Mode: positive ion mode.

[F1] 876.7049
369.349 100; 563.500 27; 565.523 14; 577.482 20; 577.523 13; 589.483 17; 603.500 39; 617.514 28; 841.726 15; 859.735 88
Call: Ion formula probably C56H94NO6+. Confidence 0.81. Observed at 9.6 min.
Peaks: m/z 369.349 C27H45+ | m/z 563.500 C36H67O4+ | m/z 577.482 C36H65O5+ | m/z 589.483 C37H65O5+ | m/z 603.500 C38H67O5+ | m/z 617.514 C39H69O5+

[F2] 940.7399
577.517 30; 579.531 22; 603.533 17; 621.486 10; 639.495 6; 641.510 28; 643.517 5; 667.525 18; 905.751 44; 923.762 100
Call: The ion is C61H98NO6+. Observed at 9.7 min.

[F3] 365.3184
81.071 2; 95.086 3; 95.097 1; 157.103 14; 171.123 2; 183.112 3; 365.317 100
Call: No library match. No confident formula. Fragments with one fitting formula: 95.086 C7H11+, 81.071 C6H9+. Observed at 9.7 min.

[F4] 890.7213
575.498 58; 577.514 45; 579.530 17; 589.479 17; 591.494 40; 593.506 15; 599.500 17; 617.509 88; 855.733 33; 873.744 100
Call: The ion is C57H96NO6+. This scan alone may not settle the call. Observed at 9.7 min.

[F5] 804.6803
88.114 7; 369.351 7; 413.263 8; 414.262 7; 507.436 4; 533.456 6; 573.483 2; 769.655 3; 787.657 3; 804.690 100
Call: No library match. No confident formula. Neutral losses: NH3 to 787.657. Observed at 9.7 min.

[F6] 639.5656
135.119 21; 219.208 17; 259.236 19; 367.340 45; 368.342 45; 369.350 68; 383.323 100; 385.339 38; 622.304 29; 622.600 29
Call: Ion formula probably C43H75O3+. Another ion of the same compound would help confirm this. Observed at 9.8 min.

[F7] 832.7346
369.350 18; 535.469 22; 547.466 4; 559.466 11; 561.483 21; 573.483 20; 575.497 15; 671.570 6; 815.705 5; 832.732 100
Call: The ion is C52H98NO6+. Observed at 10.1 min.

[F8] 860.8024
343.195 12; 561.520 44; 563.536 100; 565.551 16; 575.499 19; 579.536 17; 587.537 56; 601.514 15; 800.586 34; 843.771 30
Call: The ion is C55H106NO5+. Another ion of the same compound would help confirm this. Observed at 10.8 min.

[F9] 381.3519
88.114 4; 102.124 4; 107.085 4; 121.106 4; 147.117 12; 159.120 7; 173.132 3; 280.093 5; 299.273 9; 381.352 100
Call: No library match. No confident formula. Fragments with one fitting formula: 173.132 C13H17+, 147.117 C11H15+, 107.085 C8H11+. Observed at 10.9 min.

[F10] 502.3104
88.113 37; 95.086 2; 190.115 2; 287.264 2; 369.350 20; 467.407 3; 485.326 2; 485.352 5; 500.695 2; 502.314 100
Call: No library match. No confident formula. Fragments with one fitting formula: 95.086 C7H11+, 88.113 C5H14N+. Observed at 11.2 min.

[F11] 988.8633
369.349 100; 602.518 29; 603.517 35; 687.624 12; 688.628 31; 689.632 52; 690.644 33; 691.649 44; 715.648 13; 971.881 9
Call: Ion formula probably C65H114NO5+. Confidence 0.63. Observed at 11.4 min.
Peaks: m/z 369.349 C27H45+ | m/z 602.518 C38H68NO4+ | m/z 603.517 C42H67O2+ | m/z 687.624 C45H83O4+ | m/z 688.628 C44H82NO4+ | m/z 689.632 C44H83NO4+• | m/z 690.644 C44H84NO4+ | m/z 715.648 C46H85NO4+•

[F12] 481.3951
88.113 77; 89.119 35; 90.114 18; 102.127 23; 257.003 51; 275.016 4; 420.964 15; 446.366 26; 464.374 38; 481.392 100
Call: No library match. No confident formula. Fragments with one fitting formula: 102.127 C6H16N+, 88.113 C5H14N+. Observed at 11.5 min.

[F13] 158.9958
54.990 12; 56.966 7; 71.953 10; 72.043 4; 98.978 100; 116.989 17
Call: Reads as inorganic or metal-containing ion. Confidence 0.80. Observed at 11.6 min.

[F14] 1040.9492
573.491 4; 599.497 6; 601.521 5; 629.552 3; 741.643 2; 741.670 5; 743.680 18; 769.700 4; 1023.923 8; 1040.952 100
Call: Ion formula probably C67H126NO6+. Confidence 0.90. Observed at 11.7 min.
Peaks: m/z 573.491 C37H65O4+ | m/z 601.521 C39H69O4+ | m/z 629.552 C41H73O4+ | m/z 741.643 C48H85O5+ | m/z 743.680 C48H89NO4+• | m/z 769.700 C50H91NO4+• | m/z 1040.952 precursor

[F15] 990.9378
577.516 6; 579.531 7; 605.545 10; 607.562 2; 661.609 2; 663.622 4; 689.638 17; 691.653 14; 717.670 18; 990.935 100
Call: The ion is C63H124NO6+. Observed at 11.9 min.

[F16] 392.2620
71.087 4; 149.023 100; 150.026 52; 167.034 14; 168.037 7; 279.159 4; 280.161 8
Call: Ion formula probably C19H38NO7+. This spectrum alone may not be enough to confirm it. Confidence 0.71. Observed at 14.0 min.
Peaks: m/z 149.023 C8H5O3+ | m/z 167.034 C8H7O4+ | m/z 279.159 C16H23O4+

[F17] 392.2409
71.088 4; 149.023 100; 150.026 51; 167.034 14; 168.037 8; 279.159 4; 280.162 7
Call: Ion formula probably C22H34NO5+. This spectrum alone may not be enough to confirm it. Confidence 0.53. Observed at 14.3 min.
Peaks: m/z 149.023 C8H5O3+ | m/z 167.034 C8H7O4+

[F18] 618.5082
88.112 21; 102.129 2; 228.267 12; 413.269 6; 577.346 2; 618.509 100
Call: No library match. Tentative formulas, best first: C38H68NO5+ (72% of fragment height). Fragments with one fitting formula: 102.129 C6H16N+, 88.112 C5H14N+. Observed at 15.3 min.

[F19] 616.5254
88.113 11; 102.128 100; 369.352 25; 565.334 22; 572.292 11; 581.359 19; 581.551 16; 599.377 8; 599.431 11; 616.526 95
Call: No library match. No confident formula. Fragments with one fitting formula: 102.128 C6H16N+, 88.113 C5H14N+. Observed at 16.5 min.

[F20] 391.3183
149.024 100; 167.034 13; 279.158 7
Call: C25H43O3+; most likely C25H42O3 as [M+H]+. No structure assigned. Observed at 17.0 min.

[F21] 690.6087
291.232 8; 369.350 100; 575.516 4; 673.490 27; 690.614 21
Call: Tentatively the lipid CE 20:4 (C47H76O2, [M+NH4]+). Confidence 0.67. Observed at 17.2 min.
Peaks: m/z 291.232 C19H31O2+ | m/z 369.350 C27H45+ | m/z 575.516 C41H67O+ | m/z 690.614 precursor

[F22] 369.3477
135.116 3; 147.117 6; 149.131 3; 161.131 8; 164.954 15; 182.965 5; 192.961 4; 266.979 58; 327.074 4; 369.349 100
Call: Ion formula probably C27H45+. May be an in-source fragment. Observed at 17.3 min.

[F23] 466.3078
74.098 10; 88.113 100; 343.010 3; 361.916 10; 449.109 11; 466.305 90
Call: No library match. Tentative formulas, best first: C33H40NO+ (46% of fragment height). Fragments with one fitting formula: 88.113 C5H14N+. Observed at 17.6 min.

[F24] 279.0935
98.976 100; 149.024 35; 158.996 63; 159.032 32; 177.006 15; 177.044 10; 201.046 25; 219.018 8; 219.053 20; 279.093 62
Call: The ion is C18H16OP+. Some main peaks are unassigned, so the spectrum may be mixed. Observed at 18.1 min.

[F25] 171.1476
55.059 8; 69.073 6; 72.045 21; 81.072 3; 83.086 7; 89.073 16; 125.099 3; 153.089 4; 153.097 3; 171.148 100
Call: The ion is C9H19N2O+. This scan alone may not settle the call. Observed at 18.3 min.

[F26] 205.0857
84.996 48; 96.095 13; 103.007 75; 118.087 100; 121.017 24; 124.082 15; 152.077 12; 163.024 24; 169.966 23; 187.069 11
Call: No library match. No confident formula. Observed at 18.3 min.

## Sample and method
Organism or sample type: Rattus norvegicus
This injection: treatment: ad libitum feeding; feeding state: Fast; genotype: low capacity runner; method: reversed phase LC-QTOF; time: 52 weeks of diet; material: plasma
Project: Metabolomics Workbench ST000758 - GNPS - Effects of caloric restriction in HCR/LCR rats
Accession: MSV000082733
